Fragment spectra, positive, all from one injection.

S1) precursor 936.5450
82.9608: 0.041, 205.1199: 0.050 (C11H18NaO2+), 209.0412: 0.193, 221.1570: 0.075, 285.1818: 0.090 (C17H26NaO2+), 311.1980: 0.048 (C19H28NaO2+), 320.1097: 0.105 (C13H20O9+•), 345.2007: 0.196, 381.2407: 0.152 (C23H34NaO3+), 409.2338: 0.361, 425.2358: 0.044 (C29H31NO2+•), 427.2461: 0.097 (C24H36NaO5+), 441.2601: 0.128, 453.2229: 0.180 (C34H29O+), 457.2583: 0.047 (C27H37O6+), 582.3042: 0.072 (C31H45NNaO8+), 607.3931: 0.138, 614.3262: 0.112 (C29H51NaO12+•), 763.4738: 0.050, 773.4272: 0.048, 904.5182: 0.094 (C50H75NNaO12+ (loss of CH4O)), 936.5426: 1.000 (C51H79NNaO13+ (precursor))
Composition C51H79NNaO13+; not identified further. Likely class: Peptidomimetics. Confidence 1.00. tR 10.3 min.

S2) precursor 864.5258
69.0705: 0.204 (C5H9+), 81.0704: 0.338 (C6H9+), 84.0813: 1.000 (C5H10N+), 91.0547: 0.306 (C7H7+), 93.0703: 0.412 (C7H9+), 95.0860: 0.332 (C7H11+), 97.0653: 0.244 (C6H9O+), 101.0601: 0.252 (C5H9O2+), 105.0702: 0.517 (C8H9+), 107.0859: 0.459 (C8H11+), 109.0651: 0.221 (C7H9O+), 119.0857: 0.379 (C9H11+), 121.1014: 0.269 (C9H13+), 130.0864: 0.830 (C6H12NO2+), 131.0856: 0.247 (C10H11+), 133.1013: 0.539 (C10H13+), 145.1012: 0.341 (C11H13+), 147.1169: 0.647 (C11H15+), 157.1012: 0.383 (C12H13+), 159.1167: 0.238 (C12H15+), 171.1167: 0.195 (C13H15+), 175.1118: 0.713 (C12H15O+)
Best ion formula, uncertain: C50H74NO11+. Confidence 0.69. tR 10.4 min.
Candidates for C50H77NO13 [M+H-2H2O]+, with the chance of each: 17% COC1CC(CC(C)C2CC(=O)C(C)C=C(C)C(O)C(OC)C(=O)C(C)CC(C)C=CC=CC=C(C)C(O)CC3CCC(C)C(O)(O3)C(=O)C(=O)N3CCCCC3C(=O)O2)CCC1O; 3% 41-O-demethylrapamycin, COC1CC2CCC(C)C(O)(O2)C(=O)C(=O)N2CCCCC2C(=O)OC(C(C)CC2CCC(O)C(O)C2)CC(=O)C(C)C=C(C)C(O)C(OC)C(=O)C(C)CC(C)C=CC=CC=C1C; 80% none of these

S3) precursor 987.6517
74.0970: 1.000 (C4H12N+), 79.0548: 0.052 (C6H7+), 81.0704: 0.077 (C6H9+), 84.0813: 0.225 (C5H10N+), 91.0547: 0.065 (C7H7+), 93.0703: 0.096 (C7H9+), 95.0860: 0.137 (C7H11+), 105.0703: 0.129 (C8H9+), 107.0859: 0.173 (C8H11+), 109.1013: 0.049 (C8H13+), 111.0808: 0.049 (C7H11O+), 119.0858: 0.112 (C9H11+), 121.1013: 0.078 (C9H13+), 130.0863: 0.162 (C6H12NO2+), 131.0856: 0.059 (C10H11+), 133.1012: 0.121 (C10H13+), 145.1012: 0.092 (C11H13+), 147.1169: 0.161 (C11H15+), 157.1011: 0.092 (C12H13+), 159.1170: 0.076 (C12H15+), 175.1118: 0.139 (C12H15O+), 199.1478: 0.050 (C15H19+)
Tentatively CCOC1CCC(CC(C)C2CC(=O)C(C)C=C(C)C(OCC)C(OC)C(=O)C(C)CC(C)C=CC=CC=C(C)C(OC)CC3CCC(C)C(O)(O3)C(=O)C(=O)N3CCCCC3C(=O)O2)CC1OC or a related isomer (C55H87NO13, [M+NH4]+). Confidence 0.52. tR 10.4 min.
Candidates for C55H87NO13 [M+NH4]+, with the chance of each: 6% CCCCOC1CCC(CC(C)C2CC(=O)C(C)C=C(C)C(O)C(OC)C(=O)C(C)CC(C)C=CC=CC=C(C)C(OC)CC3CCC(C)C(O)(O3)C(=O)C(=O)N3CCCCC3C(=O)O2)CC1OC; 6% CCOC1CCC(CC(C)C2CC(=O)C(C)C=C(C)C(OCC)C(OC)C(=O)C(C)CC(C)C=CC=CC=C(C)C(OC)CC3CCC(C)C(O)(O3)C(=O)C(=O)N3CCCCC3C(=O)O2)CC1OC; 5% C=C1C(C)CC(C)C=CC=CC=C(C)C(OC)CC2CCC(C)C(O)(O2)C(=O)C(=O)N2CCCCC2C(=O)OC(C(C)CC2CCC(OCCOC)C(OC)C2)CC(=O)C(C)C=C(C)C(O)C1OC; 4% CCCOC1CCC(CC(C)C2CC(=O)C(C)C=C(C)C(OC)C(OC)C(=O)C(C)CC(C)C=CC=CC=C(C)C(OC)CC3CCC(C)C(O)(O3)C(=O)C(=O)N3CCCCC3C(=O)O2)CC1OC; 79% none of these

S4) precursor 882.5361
69.0705: 0.229 (C5H9+), 81.0705: 0.314 (C6H9+), 84.0813: 1.000 (C5H10N+), 91.0547: 0.311 (C7H7+), 93.0704: 0.372 (C7H9+), 95.0860: 0.345 (C7H11+), 97.0651: 0.227 (C6H9O+), 105.0702: 0.447 (C8H9+), 107.0859: 0.421 (C8H11+), 119.0858: 0.409 (C9H11+), 121.1014: 0.229 (C9H13+), 130.0864: 0.701 (C6H12NO2+), 131.0856: 0.234 (C10H11+), 133.1014: 0.602 (C10H13+), 135.0807: 0.217 (C9H11O+), 145.1012: 0.353 (C11H13+), 147.1168: 0.632 (C11H15+), 157.1012: 0.403 (C12H13+), 159.1170: 0.245 (C12H15+), 175.1118: 0.658 (C12H15O+), 273.1853: 0.215 (C18H25O2+), 305.2118: 0.212 (C19H29O3+)
Best ion formula, uncertain: C50H76NO12+. Confidence 0.81. tR 10.4 min.
Candidates, with the chance of each: 18% COC1CC(CC(C)C2CC(=O)C(C)=CC(C)C(O)C(OC)C(=O)C(C)CC(C)C=CC=CC=C(C)C(O)CC3CCC(C)C(O)(O3)C(=O)C(=O)N3CCCCC3C(=O)O2)CCC1O as [M+H-H2O]+; 5% COC1CC(CC(C)C2CC(=O)C(C)C=C(C)C(O)C(OC)C(=O)C(C)CC(C)C=CC=CC=C(C)C=CC3CCC(C)C(O)(O3)C(=O)C(=O)N3CCCCC3C(=O)O2)CCC1O as [M+H]+; 3% 41-O-demethylrapamycin, COC1CC2CCC(C)C(O)(O2)C(=O)C(=O)N2CCCCC2C(=O)OC(C(C)CC2CCC(O)C(O)C2)CC(=O)C(C)C=C(C)C(O)C(OC)C(=O)C(C)CC(C)C=CC=CC=C1C as [M+H-H2O]+; 74% none of these

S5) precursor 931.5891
79.0547: 0.214 (C6H7+), 81.0704: 0.359 (C6H9+), 84.0813: 1.000 (C5H10N+ tetrahydropyridinium (piperidine type)), 91.0547: 0.325 (C7H7+), 93.0704: 0.423 (C7H9+), 95.0860: 0.505 (C7H11+), 105.0703: 0.533 (C8H9+), 107.0858: 0.614 (C8H11+), 111.0807: 0.280 (C7H11O+), 119.0857: 0.471 (C9H11+), 121.1015: 0.306 (C9H13+), 123.0809: 0.191 (C8H11O+), 130.0863: 0.706 (C6H12NO2+), 131.0856: 0.280 (C10H11+), 133.1013: 0.528 (C10H13+), 145.1011: 0.382 (C11H13+), 147.1168: 0.667 (C11H15+), 149.0960: 0.231 (C10H13O+), 157.1012: 0.373 (C12H13+), 159.1170: 0.313 (C12H15+), 175.1117: 0.600 (C12H15O+), 241.1952: 0.194 (C18H25+)
Likely Rapamycin, COC1CC2CCC(C)C(O)(O2)C(=O)C(=O)N2CCCCC2C(=O)OC(C(C)CC2CCC(O)C(OC)C2)CC(=O)C(C)C=C(C)C(O)C(OC)C(=O)C(C)CC(C)C=CC=CC=C1C (C51H79NO13, [M+NH4]+). Likely class: Peptidomimetics. Confidence 0.78. tR 10.4 min.
Candidates for C51H79NO13 [M+NH4]+, with the chance of each: 78% Rapamycin, COC1CC2CCC(C)C(O)(O2)C(=O)C(=O)N2CCCCC2C(=O)OC(C(C)CC2CCC(O)C(OC)C2)CC(=O)C(C)C=C(C)C(O)C(OC)C(=O)C(C)CC(C)C=CC=CC=C1C; 4% Seco Rapamycin, COC(CC1CCC(C)C(O)(C(=O)C(=O)N2CCCCC2C(=O)O)O1)C(C)=CC=CC=CC(C)CC(C)C(=O)C(OC)C(O)C(C)=CC(C)C(=O)C=CC(C)CC1CCC(O)C(OC)C1; 18% none of these

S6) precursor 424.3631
89.0602: 1.000, 133.0860: 0.548, 151.0968: 0.057 (C6H15O4+), 177.1125: 0.079, 217.2009: 0.059, 239.1489: 0.268 (C10H23O6+)
[M+NH4]+ of C22H46O6; probably Laureth-5, CCCCCCCCCCCCOCCOCCOCCOCCOCCO or a near isomer. Likely class: Organooxygen compounds. Confidence 0.77. tR 10.4 min.
Candidates for C22H46O6 [M+NH4]+, with the chance of each: 48% Laureth-5, CCCCCCCCCCCCOCCOCCOCCOCCOCCO; 17% CCCCCCCCCCC(C)OCCOCCOCCOCCOCCO; 9% CCCCCCCCCC(CC)OCCOCCOCCOCCOCCO; 4% CCCCCCCC(CCCC)OCCOCCOCCOCCOCCO; 22% none of these

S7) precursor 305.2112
57.0705: 0.245 (C4H9+), 67.0546: 0.313 (C5H7+), 69.0341: 0.308 (C4H5O+), 80.0500: 1.000, 81.0535: 0.249, 81.0703: 0.373 (C6H9+), 90.9770: 0.301, 91.0544: 0.268 (C7H7+), 93.0702: 0.252 (C7H9+), 95.0492: 0.212 (C6H7O+), 95.0857: 0.187 (C7H11+), 105.0701: 0.199 (C8H9+), 107.0855: 0.170 (C8H11+), 109.1014: 0.797 (C8H13+), 119.0854: 0.208 (C9H11+), 123.1168: 0.328 (C9H15+), 135.0804: 0.482 (C9H11O+), 151.1116: 0.284 (C10H15O+), 163.1124: 0.203 (C11H15O+), 216.9154: 0.711, 303.3248: 0.273, 305.2105: 0.750 (C19H29O3+ (precursor))
C19H29O3+; most likely C19H28O3 as [M+H]+. No structure assigned. Confidence 0.85. tR 10.5 min.

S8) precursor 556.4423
57.0707: 0.129 (C4H9+), 67.9535: 0.045, 71.0863: 0.102 (C5H11+), 74.0972: 0.091, 85.1016: 0.065 (C6H13+), 89.0602: 1.000 (C4H9O2+), 133.0858: 0.406 (C6H13O3+), 177.1130: 0.132 (C8H17O4+), 179.9409: 0.050, 303.3208: 0.109, 373.4623: 0.048
[M+NH4]+ of C28H58O9; probably Octaethylene glycol monododecyl ether, CCCCCCCCCCCCOCCOCCOCCOCCOCCOCCOCCOCCO or a near isomer. Likely class: Organooxygen compounds. Confidence 0.70. tR 10.5 min.
Candidates for C28H58O9 [M+NH4]+, with the chance of each: 70% Octaethylene glycol monododecyl ether, CCCCCCCCCCCCOCCOCCOCCOCCOCCOCCOCCOCCO; 30% none of these

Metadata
Acquired on: Q Exactive HF
Preparation in this study: Natural product standards at 5 ug/mL; DDA LC-MS/MS on Q Exactive HF with stepped normalized collision energy 20-30-40.
Method: DDA, stepped NCE 20-30-40, Q Exactive HF
Run type: standard
Dose: 5 ug/mL
Material: natural product standards
Project: CMFI Mass Spec Seminar Test Data
MassIVE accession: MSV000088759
